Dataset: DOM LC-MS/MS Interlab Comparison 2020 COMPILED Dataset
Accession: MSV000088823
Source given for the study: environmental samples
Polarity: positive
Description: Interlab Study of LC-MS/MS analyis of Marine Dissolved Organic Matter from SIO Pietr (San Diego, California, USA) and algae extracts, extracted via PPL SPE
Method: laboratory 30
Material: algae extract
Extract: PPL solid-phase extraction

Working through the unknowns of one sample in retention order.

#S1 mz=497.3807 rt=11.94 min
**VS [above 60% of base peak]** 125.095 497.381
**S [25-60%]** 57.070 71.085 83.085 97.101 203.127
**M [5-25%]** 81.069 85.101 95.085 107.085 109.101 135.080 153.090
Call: Best ion formula, uncertain: C29H53O6+.
Peaks: m/z 57.070 C4H9+ | m/z 71.085 C5H11+ | m/z 81.069 C6H9+ | m/z 83.085 C6H11+ | m/z 85.101 C6H13+ | m/z 95.085 C7H11+ | m/z 97.101 C7H13+ | m/z 107.085 C8H11+ | m/z 109.101 C8H13+ | m/z 125.095 C8H13O+ | m/z 135.080 C9H11O+ | m/z 153.090 C9H13O2+ | m/z 203.127 C10H19O4+ | m/z 497.381 C29H53O6+ precursor

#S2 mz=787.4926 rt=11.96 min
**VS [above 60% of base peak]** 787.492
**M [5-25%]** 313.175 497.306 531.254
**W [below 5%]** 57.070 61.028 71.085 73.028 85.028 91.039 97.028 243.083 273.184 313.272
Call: C43H72NaO11+; most likely C43H72O11 as [M+Na]+. No structure assigned. Estimated probability 0.84.
Peaks: m/z 57.070 C4H9+ | m/z 61.028 C2H5O2+ | m/z 71.085 C5H11+ | m/z 73.028 C3H5O2+ | m/z 85.028 C4H5O2+ | m/z 91.039 C3H7O3+ | m/z 97.028 C5H5O2+ | m/z 243.083 C9H16NaO6+ | m/z 273.184 C18H25O2+ | m/z 313.175 C18H26NaO3+ | m/z 313.272 C19H37O3+ | m/z 497.306 C25H46NaO8+ | m/z 531.254 C27H40NaO9+ | m/z 787.492 C43H72NaO11+ precursor

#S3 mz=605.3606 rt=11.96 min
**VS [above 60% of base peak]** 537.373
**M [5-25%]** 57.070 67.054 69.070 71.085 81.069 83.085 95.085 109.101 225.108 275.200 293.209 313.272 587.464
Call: Small ions: 109.101 C8H13+, 95.085 C7H11+, 83.085 C6H11+, 81.069 C6H9+, 71.085 C5H11+, 69.070 C5H9+, 67.054 C5H7+, 57.070 C4H9+.

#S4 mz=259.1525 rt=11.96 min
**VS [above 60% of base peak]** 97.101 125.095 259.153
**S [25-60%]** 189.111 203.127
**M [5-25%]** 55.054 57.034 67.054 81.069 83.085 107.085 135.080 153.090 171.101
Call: C13H23O5+; most likely C13H22O5 as [M+H]+. No structure assigned. Class: Fatty Acyls. Estimated probability 0.87.
Peaks: m/z 55.054 C4H7+ | m/z 57.034 C3H5O+ | m/z 67.054 C5H7+ loss of C8H16O5 | m/z 81.069 C6H9+ loss of C7H14O5 | m/z 83.085 C6H11+ loss of C7H12O5 | m/z 97.101 C7H13+ loss of C6H10O5 | m/z 107.085 C8H11+ loss of C5H12O5 | m/z 125.095 C8H13O+ loss of C5H10O4 | m/z 135.080 C9H11O+ loss of C4H12O4 | m/z 153.090 C9H13O2+ loss of C4H10O3 | m/z 171.101 C9H15O3+ loss of C4H8O2 | m/z 189.111 C9H17O4+ loss of C4H6O | m/z 203.127 C10H19O4+ loss of C3H4O | m/z 259.153 C13H23O5+ precursor
Chance of each structure for C13H22O5 [M+H]+: 5% COC(=O)CCCCCCCC(=O)OCC1CO1 (in silico) | 4% 9-[(3-methyloxiran-2-yl)methoxy]-9-oxononanoic acid, CC1OC1COC(=O)CCCCCCCC(=O)O | 3% 10-(oxiran-2-ylmethoxy)-10-oxodecanoic acid, O=C(O)CCCCCCCCC(=O)OCC1CO1 | 88% none of these

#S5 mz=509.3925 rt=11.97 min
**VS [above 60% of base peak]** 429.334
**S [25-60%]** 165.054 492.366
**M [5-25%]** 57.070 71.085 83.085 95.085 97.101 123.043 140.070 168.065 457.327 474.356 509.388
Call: C29H53N2O5+; most likely C29H49NO5 as [M+NH4]+. No structure assigned. Estimated probability 0.82.
Peaks: m/z 57.070 C4H9+ | m/z 71.085 C5H11+ | m/z 83.085 C6H11+ | m/z 95.085 C7H11+ | m/z 97.101 C7H13+ | m/z 123.043 C7H7O2+ | m/z 140.070 C7H10NO2+ | m/z 165.054 C9H9O3+ | m/z 168.065 C8H10NO3+ | m/z 429.334 C28H45O3+ loss of CH8N2O2 | m/z 474.356 C29H48NO4+ loss of H2O + NH3 | m/z 492.366 C29H50NO5+ loss of NH3 | m/z 509.388 C29H53N2O5+ precursor

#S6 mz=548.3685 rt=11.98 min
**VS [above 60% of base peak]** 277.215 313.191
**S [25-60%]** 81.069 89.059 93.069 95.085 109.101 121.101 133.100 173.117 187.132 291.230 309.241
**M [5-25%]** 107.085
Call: Best ion formula, uncertain: C28H55NO7P+. The call may need more than this one scan. Estimated probability 0.55.
Peaks: m/z 81.069 C6H9+ | m/z 93.069 C7H9+ | m/z 95.085 C7H11+ | m/z 107.085 C8H11+ | m/z 109.101 C8H13+ | m/z 121.101 C9H13+ | m/z 133.100 C10H13+ | m/z 173.117 C9H17O3+ | m/z 187.132 C10H19O3+ | m/z 277.215 C18H29O2+ | m/z 291.230 C19H31O2+ | m/z 309.241 C19H33O3+ | m/z 313.191 C17H30O3P+

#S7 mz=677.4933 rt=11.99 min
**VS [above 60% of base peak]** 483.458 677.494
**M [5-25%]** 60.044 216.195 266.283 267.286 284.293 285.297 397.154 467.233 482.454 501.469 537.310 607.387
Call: Small ions: 60.044 C2H6NO+.

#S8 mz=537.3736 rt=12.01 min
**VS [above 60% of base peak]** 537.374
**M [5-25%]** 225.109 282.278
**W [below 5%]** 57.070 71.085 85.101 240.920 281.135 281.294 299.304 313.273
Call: Best ion formula, uncertain: C29H54NaO7+.
Peaks: m/z 57.070 C4H9+ | m/z 85.101 C6H13+ | m/z 225.109 C10H18NaO4+ | m/z 281.135 C13H22NaO5+ | m/z 313.273 C19H37O3+ | m/z 537.374 C29H54NaO7+ precursor

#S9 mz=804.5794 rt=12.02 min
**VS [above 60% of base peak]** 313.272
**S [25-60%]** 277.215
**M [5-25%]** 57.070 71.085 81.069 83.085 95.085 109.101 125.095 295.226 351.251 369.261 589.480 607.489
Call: Small ions: 125.095 C8H13O+, 109.101 C8H13+, 95.085 C7H11+, 83.085 C6H11+, 81.069 C6H9+, 71.085 C5H11+, 57.070 C4H9+.

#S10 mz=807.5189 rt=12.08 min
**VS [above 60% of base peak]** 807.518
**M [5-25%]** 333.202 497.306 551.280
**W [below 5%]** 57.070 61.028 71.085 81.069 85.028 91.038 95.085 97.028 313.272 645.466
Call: Best ion formula, uncertain: C43H76NaO12+. Estimated probability 0.69.
Peaks: m/z 57.070 C4H9+ | m/z 61.028 C2H5O2+ | m/z 71.085 C5H11+ | m/z 81.069 C6H9+ | m/z 85.028 C4H5O2+ | m/z 91.038 C3H7O3+ | m/z 95.085 C7H11+ | m/z 97.028 C5H5O2+ | m/z 313.272 C19H37O3+ | m/z 333.202 C18H30NaO4+ | m/z 497.306 C25H46NaO8+ | m/z 551.280 C27H44NaO10+ | m/z 645.466 C37H66NaO7+ loss of C6H10O5 | m/z 807.518 C43H76NaO12+ precursor

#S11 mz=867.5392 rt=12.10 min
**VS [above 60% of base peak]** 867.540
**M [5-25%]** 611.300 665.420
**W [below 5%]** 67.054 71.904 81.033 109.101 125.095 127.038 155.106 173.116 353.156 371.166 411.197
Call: Small ions: 173.116 C9H17O3+, 155.106 C9H15O2+, 127.038 C6H7O3+, 125.095 C8H13O+, 109.101 C8H13+, 81.033 C5H5O+, 67.054 C5H7+.

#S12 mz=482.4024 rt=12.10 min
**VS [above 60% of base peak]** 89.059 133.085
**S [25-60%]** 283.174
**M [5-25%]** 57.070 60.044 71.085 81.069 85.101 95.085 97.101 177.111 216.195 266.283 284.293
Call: C25H56NO7+; most likely C25H52O7 as [M+NH4]+. No structure assigned. Estimated probability 0.82.
Peaks: m/z 57.070 C4H9+ | m/z 71.085 C5H11+ | m/z 81.069 C6H9+ | m/z 85.101 C6H13+ | m/z 95.085 C7H11+ | m/z 97.101 C7H13+ | m/z 216.195 C12H26NO2+ | m/z 283.174 C12H27O7+ loss of C13H29N
Chance of each structure for C25H52O7 [M+NH4]+: 13% CCCCCCCCCCCCCOCCOCCOCCOCCOCCOCCO | 7% CCCCCCCCCCCC(C)OCCOCCOCCOCCOCCOCCO (in silico) | 80% none of these

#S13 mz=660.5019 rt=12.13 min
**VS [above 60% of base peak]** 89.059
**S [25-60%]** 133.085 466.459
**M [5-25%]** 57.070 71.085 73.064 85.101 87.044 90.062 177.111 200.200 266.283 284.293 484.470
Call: C36H70NO9+; most likely C36H69NO9 as [M+H]+. No structure assigned. Class: Sphingolipids. A better scan would help confirm this. Estimated probability 0.85.
Peaks: m/z 57.070 C4H9+ | m/z 71.085 C5H11+ | m/z 73.064 C4H9O+ | m/z 85.101 C6H13+ | m/z 87.044 C4H7O2+ | m/z 200.200 C12H26NO+ | m/z 266.283 C18H36N+ | m/z 284.293 C18H38NO+ | m/z 466.459 C30H60NO2+ loss of C6H10O7 | m/z 484.470 C30H62NO3+ loss of C6H8O6
Chance of each structure for C36H69NO9 [M+H]+: 16% CCCCCCCCCCCCCCCC(O)C(COC1OC(C(=O)O)C(O)C(O)C1O)NC(=O)CCCCCCCCCCC (in silico) | 84% none of these

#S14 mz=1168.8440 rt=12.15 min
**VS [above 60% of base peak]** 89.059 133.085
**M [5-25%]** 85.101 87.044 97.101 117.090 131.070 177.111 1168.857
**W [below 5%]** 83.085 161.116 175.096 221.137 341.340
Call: [M+NH4]+ of C58H118O21; a weak lead is CCCCCCCCCCCCCCCCCCOCCOCCOCCOCCOCCOCCOCCOCCOCCOCCOCCOCCOCCOCCOCCOCCOCCOCCOCCOCCO or something close to it. Estimated probability 0.53.
Peaks: m/z 83.085 C6H11+ | m/z 85.101 C6H13+ | m/z 87.044 C4H7O2+ | m/z 89.059 C4H9O2+ | m/z 97.101 C7H13+ | m/z 117.090 C6H13O2+ | m/z 131.070 C6H11O3+ | m/z 133.085 C6H13O3+ | m/z 161.116 C8H17O3+ | m/z 175.096 C8H15O4+ | m/z 177.111 C8H17O4+ | m/z 221.137 C10H21O5+ | m/z 341.340 C22H45O2+ | m/z 1168.857 C58H122NO21+ precursor
Chance of each structure for C58H118O21 [M+NH4]+: 53% CCCCCCCCCCCCCCCCCCOCCOCCOCCOCCOCCOCCOCCOCCOCCOCCOCCOCCOCCOCCOCCOCCOCCOCCOCCOCCO | 47% none of these

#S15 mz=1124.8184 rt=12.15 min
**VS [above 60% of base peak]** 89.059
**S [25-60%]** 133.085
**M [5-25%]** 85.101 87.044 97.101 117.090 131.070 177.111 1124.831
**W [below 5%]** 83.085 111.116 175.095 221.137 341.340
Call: [M+NH4]+ of C56H114O20; a weak lead is CCCCCCCCCCCCCCCCCCOCCOCCOCCOCCOCCOCCOCCOCCOCCOCCOCCOCCOCCOCCOCCOCCOCCOCCOCCO or something close to it. Estimated probability 0.51.
Peaks: m/z 85.101 C6H13+ | m/z 87.044 C4H7O2+ | m/z 89.059 C4H9O2+ | m/z 97.101 C7H13+ | m/z 111.116 C8H15+ | m/z 117.090 C6H13O2+ | m/z 131.070 C6H11O3+ | m/z 133.085 C6H13O3+ | m/z 175.095 C8H15O4+ | m/z 177.111 C8H17O4+ | m/z 221.137 C10H21O5+ | m/z 341.340 C22H45O2+ | m/z 1124.831 C56H118NO20+ precursor
Chance of each structure for C56H114O20 [M+NH4]+: 41% CCCCCCCCCCCCCCCCCCOCCOCCOCCOCCOCCOCCOCCOCCOCCOCCOCCOCCOCCOCCOCCOCCOCCOCCOCCO | 59% none of these

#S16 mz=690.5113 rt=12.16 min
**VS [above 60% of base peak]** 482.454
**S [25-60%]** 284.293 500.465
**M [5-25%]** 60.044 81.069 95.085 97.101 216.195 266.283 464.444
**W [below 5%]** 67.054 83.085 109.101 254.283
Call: Likely the lipid HexCer 31:1;O4 (C37H71NO10, [M+H]+). Estimated probability 0.80.
Peaks: m/z 60.044 C2H6NO+ | m/z 81.069 C6H9+ | m/z 83.085 C6H11+ | m/z 95.085 C7H11+ | m/z 97.101 C7H13+ | m/z 216.195 C12H26NO2+ | m/z 266.283 C18H36N+ | m/z 284.293 C18H38NO+ | m/z 464.444 C30H58NO2+ | m/z 482.454 C30H60NO3+ | m/z 500.465 C30H62NO4+ loss of C7H10O6

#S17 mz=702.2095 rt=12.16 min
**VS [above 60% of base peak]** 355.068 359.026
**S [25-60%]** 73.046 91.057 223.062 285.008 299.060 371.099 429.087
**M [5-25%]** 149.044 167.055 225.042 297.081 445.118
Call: Reads as siloxane background ion. Estimated probability 0.95.

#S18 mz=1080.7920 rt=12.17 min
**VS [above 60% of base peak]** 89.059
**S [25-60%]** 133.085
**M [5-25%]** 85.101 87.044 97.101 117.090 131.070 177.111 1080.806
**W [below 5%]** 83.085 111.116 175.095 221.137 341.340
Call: C54H114NO19+; most likely C54H110O19 as [M+NH4]+. No structure assigned. Class: Organooxygen compounds. Estimated probability 0.87.
Peaks: m/z 83.085 C6H11+ | m/z 85.101 C6H13+ | m/z 87.044 C4H7O2+ | m/z 89.059 C4H9O2+ | m/z 97.101 C7H13+ | m/z 111.116 C8H15+ | m/z 117.090 C6H13O2+ | m/z 131.070 C6H11O3+ | m/z 133.085 C6H13O3+ | m/z 177.111 C8H17O4+ | m/z 221.137 C10H21O5+ | m/z 341.340 C22H45O2+
Chance of each structure for C54H110O19 [M+NH4]+: 48% CCCCCCCCCCCCCCCCCCOCCOCCOCCOCCOCCOCCOCCOCCOCCOCCOCCOCCOCCOCCOCCOCCOCCOCCO | 52% none of these

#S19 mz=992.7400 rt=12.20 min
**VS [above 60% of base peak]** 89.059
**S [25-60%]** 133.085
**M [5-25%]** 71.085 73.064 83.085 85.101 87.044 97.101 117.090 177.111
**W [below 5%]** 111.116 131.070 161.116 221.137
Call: [M+NH4]+ of C50H102O17; a weak lead is CCCCCCCCCCCCCCCCCCOCCOCCOCCOCCOCCOCCOCCOCCOCCOCCOCCOCCOCCOCCOCCOCCO or something close to it. Estimated probability 0.52.
Peaks: m/z 71.085 C5H11+ | m/z 73.064 C4H9O+ | m/z 83.085 C6H11+ | m/z 85.101 C6H13+ | m/z 87.044 C4H7O2+ | m/z 89.059 C4H9O2+ | m/z 97.101 C7H13+ | m/z 111.116 C8H15+ | m/z 117.090 C6H13O2+ | m/z 131.070 C6H11O3+ | m/z 133.085 C6H13O3+ | m/z 161.116 C8H17O3+ | m/z 177.111 C8H17O4+ | m/z 221.137 C10H21O5+
Chance of each structure for C50H102O17 [M+NH4]+: 52% CCCCCCCCCCCCCCCCCCOCCOCCOCCOCCOCCOCCOCCOCCOCCOCCOCCOCCOCCOCCOCCOCCO | 4% CC(C)CCCCCCCCCCCCCCCOCCOCCOCCOCCOCCOCCOCCOCCOCCOCCOCCOCCOCCOCCOCCOCCO | 44% none of these

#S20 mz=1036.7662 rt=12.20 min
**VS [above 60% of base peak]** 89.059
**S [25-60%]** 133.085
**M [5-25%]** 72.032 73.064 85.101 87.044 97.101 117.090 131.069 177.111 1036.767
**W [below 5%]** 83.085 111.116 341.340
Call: C52H110NO18+; most likely C52H106O18 as [M+NH4]+. No structure assigned. Estimated probability 0.84.
Peaks: m/z 73.064 C4H9O+ | m/z 83.085 C6H11+ | m/z 85.101 C6H13+ | m/z 87.044 C4H7O2+ | m/z 89.059 C4H9O2+ | m/z 97.101 C7H13+ | m/z 111.116 C8H15+ | m/z 117.090 C6H13O2+ | m/z 131.069 C6H11O3+ | m/z 133.085 C6H13O3+ | m/z 177.111 C8H17O4+ | m/z 341.340 C22H45O2+ | m/z 1036.767 C52H110NO18+ precursor
Chance of each structure for C52H106O18 [M+NH4]+: 48% CCCCCCCCCCCCCCCCCCOCCOCCOCCOCCOCCOCCOCCOCCOCCOCCOCCOCCOCCOCCOCCOCCOCCO | 52% none of these

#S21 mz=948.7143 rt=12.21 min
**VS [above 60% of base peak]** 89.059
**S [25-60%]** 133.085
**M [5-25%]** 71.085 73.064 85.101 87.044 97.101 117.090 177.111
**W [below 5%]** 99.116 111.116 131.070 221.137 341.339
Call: C48H102NO16+; most likely C48H98O16 as [M+NH4]+. No structure assigned. Estimated probability 0.88.
Peaks: m/z 71.085 C5H11+ | m/z 73.064 C4H9O+ | m/z 85.101 C6H13+ | m/z 87.044 C4H7O2+ | m/z 89.059 C4H9O2+ | m/z 97.101 C7H13+ | m/z 117.090 C6H13O2+ | m/z 131.070 C6H11O3+ | m/z 133.085 C6H13O3+ | m/z 177.111 C8H17O4+ | m/z 221.137 C10H21O5+
Chance of each structure for C48H98O16 [M+NH4]+: 48% CCCCCCCCCCCCCCCCCCOCCOCCOCCOCCOCCOCCOCCOCCOCCOCCOCCOCCOCCOCCOCCO | 52% none of these

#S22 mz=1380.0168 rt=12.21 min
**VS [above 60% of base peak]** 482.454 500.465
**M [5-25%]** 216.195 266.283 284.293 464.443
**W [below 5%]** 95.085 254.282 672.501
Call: A weak lead: HexCer 31:1;O4, C37H71NO10, [2M+H]+. This ion alone may not settle the call. Estimated probability 0.67.
Peaks: m/z 216.195 C12H26NO2+ | m/z 266.283 C18H36N+ | m/z 284.293 C18H38NO+ | m/z 464.443 C30H58NO2+ | m/z 482.454 C30H60NO3+ | m/z 500.465 C30H62NO4+

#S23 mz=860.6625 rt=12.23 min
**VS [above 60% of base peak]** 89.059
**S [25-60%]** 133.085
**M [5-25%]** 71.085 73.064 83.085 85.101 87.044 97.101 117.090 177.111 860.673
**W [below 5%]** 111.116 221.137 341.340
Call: [M+NH4]+ of C44H90O14; a weak lead is CCCCCCCCCCCCCCCCCCOCCOCCOCCOCCOCCOCCOCCOCCOCCOCCOCCOCCOCCO or something close to it. Class: Organooxygen compounds. Estimated probability 0.58.
Peaks: m/z 71.085 C5H11+ | m/z 73.064 C4H9O+ | m/z 83.085 C6H11+ | m/z 85.101 C6H13+ | m/z 87.044 C4H7O2+ | m/z 89.059 C4H9O2+ | m/z 97.101 C7H13+ | m/z 111.116 C8H15+ | m/z 117.090 C6H13O2+ | m/z 133.085 C6H13O3+ | m/z 177.111 C8H17O4+ | m/z 221.137 C10H21O5+
Chance of each structure for C44H90O14 [M+NH4]+: 58% CCCCCCCCCCCCCCCCCCOCCOCCOCCOCCOCCOCCOCCOCCOCCOCCOCCOCCOCCO | 42% none of these

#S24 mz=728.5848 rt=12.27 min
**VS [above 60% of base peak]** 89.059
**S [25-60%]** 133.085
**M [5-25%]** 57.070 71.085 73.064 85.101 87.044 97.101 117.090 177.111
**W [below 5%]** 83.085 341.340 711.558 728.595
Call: [M+NH4]+ of C38H78O11; a weak lead is CCCCCCCCCCCCCCCCCCOCCOCCOCCOCCOCCOCCOCCOCCOCCOCCO or something close to it. Class: Organooxygen compounds. Estimated probability 0.69.
Peaks: m/z 57.070 C4H9+ | m/z 71.085 C5H11+ | m/z 73.064 C4H9O+ | m/z 83.085 C6H11+ | m/z 85.101 C6H13+ | m/z 87.044 C4H7O2+ | m/z 97.101 C7H13+ | m/z 117.090 C6H13O2+ | m/z 341.340 C22H45O2+ | m/z 711.558 C38H79O11+ loss of NH3
Chance of each structure for C38H78O11 [M+NH4]+: 69% CCCCCCCCCCCCCCCCCCOCCOCCOCCOCCOCCOCCOCCOCCOCCOCCO | 31% none of these

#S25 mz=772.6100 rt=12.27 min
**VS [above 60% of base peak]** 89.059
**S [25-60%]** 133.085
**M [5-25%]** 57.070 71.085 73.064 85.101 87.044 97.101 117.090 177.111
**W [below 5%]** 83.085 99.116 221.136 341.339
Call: [M+NH4]+ of C40H82O12; a weak lead is CCCCCCCCCCCCCCCCCCOCCOCCOCCOCCOCCOCCOCCOCCOCCOCCOCCO or something close to it. Class: Organooxygen compounds. Estimated probability 0.58.
Peaks: m/z 57.070 C4H9+ | m/z 71.085 C5H11+ | m/z 73.064 C4H9O+ | m/z 83.085 C6H11+ | m/z 85.101 C6H13+ | m/z 87.044 C4H7O2+ | m/z 89.059 C4H9O2+ | m/z 97.101 C7H13+ | m/z 117.090 C6H13O2+ | m/z 133.085 C6H13O3+ | m/z 177.111 C8H17O4+ | m/z 221.136 C10H21O5+ | m/z 341.339 C22H45O2+
Chance of each structure for C40H82O12 [M+NH4]+: 58% CCCCCCCCCCCCCCCCCCOCCOCCOCCOCCOCCOCCOCCOCCOCCOCCOCCO | 42% none of these

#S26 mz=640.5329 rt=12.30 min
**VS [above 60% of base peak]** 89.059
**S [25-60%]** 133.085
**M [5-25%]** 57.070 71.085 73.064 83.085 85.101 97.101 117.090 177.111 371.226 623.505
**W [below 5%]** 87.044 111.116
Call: [M+NH4]+ of C34H70O9; a weak lead is CCCCCCCCCCCCCCCCCCOCCOCCOCCOCCOCCOCCOCCOCCO or something close to it. Class: Organooxygen compounds. Estimated probability 0.53.
Peaks: m/z 57.070 C4H9+ | m/z 71.085 C5H11+ | m/z 73.064 C4H9O+ | m/z 83.085 C6H11+ | m/z 85.101 C6H13+ | m/z 87.044 C4H7O2+ | m/z 97.101 C7H13+ | m/z 111.116 C8H15+ | m/z 117.090 C6H13O2+ | m/z 371.226 C16H35O9+ | m/z 623.505 C34H71O9+ loss of NH3
Chance of each structure for C34H70O9 [M+NH4]+: 36% CCCCCCCCCCCCCCCCCCOCCOCCOCCOCCOCCOCCOCCOCCO | 64% none of these

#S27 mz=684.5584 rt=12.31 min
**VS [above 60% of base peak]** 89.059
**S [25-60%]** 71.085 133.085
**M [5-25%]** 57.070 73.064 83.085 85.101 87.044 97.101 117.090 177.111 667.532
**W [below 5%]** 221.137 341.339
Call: [M+NH4]+ of C36H74O10; a weak lead is CCCCCCCCCCCCCCCCCCOCCOCCOCCOCCOCCOCCOCCOCCOCCO or something close to it. Class: Organooxygen compounds. Estimated probability 0.53.
Peaks: m/z 57.070 C4H9+ | m/z 71.085 C5H11+ | m/z 73.064 C4H9O+ | m/z 83.085 C6H11+ | m/z 85.101 C6H13+ | m/z 87.044 C4H7O2+ | m/z 97.101 C7H13+ | m/z 117.090 C6H13O2+ | m/z 341.339 C22H45O2+ | m/z 667.532 C36H75O10+ loss of NH3
Chance of each structure for C36H74O10 [M+NH4]+: 47% CCCCCCCCCCCCCCCCCCOCCOCCOCCOCCOCCOCCOCCOCCOCCO | 53% none of these

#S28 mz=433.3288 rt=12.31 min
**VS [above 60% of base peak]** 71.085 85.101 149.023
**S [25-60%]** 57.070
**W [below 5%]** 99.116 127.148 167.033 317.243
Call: C27H45O4+; most likely C27H44O4 as [M+H]+. No structure assigned. Class: Benzene and substituted derivatives. Estimated probability 0.92.
Peaks: m/z 57.070 C4H9+ | m/z 71.085 C5H11+ | m/z 85.101 C6H13+ | m/z 149.023 C8H5O3+ | m/z 167.033 C8H7O4+
Chance of each structure for C27H44O4 [M+H]+: 14% CC(C)CCCCCCCOC(=O)c1ccccc1C(=O)OCCCCCCC(C)C | 9% 2-O-decyl 1-O-nonyl benzene-1,2-dicarboxylate, CCCCCCCCCCOC(=O)c1ccccc1C(=O)OCCCCCCCCC | 77% none of these

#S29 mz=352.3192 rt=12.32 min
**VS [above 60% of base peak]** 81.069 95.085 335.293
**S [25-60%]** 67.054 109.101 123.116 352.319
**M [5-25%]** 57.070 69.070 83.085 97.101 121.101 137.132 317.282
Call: A weak lead: FA 22:3, C22H38O2, [M+NH4]+. Estimated probability 0.51.
Peaks: m/z 57.070 C4H9+ | m/z 67.054 C5H7+ | m/z 69.070 C5H9+ | m/z 81.069 C6H9+ | m/z 83.085 C6H11+ | m/z 95.085 C7H11+ | m/z 97.101 C7H13+ | m/z 109.101 C8H13+ | m/z 121.101 C9H13+ | m/z 123.116 C9H15+ | m/z 137.132 C10H17+ | m/z 317.282 C22H37O+ loss of H2O + NH3 | m/z 335.293 C22H39O2+ loss of NH3 | m/z 352.319 C22H42NO2+ precursor
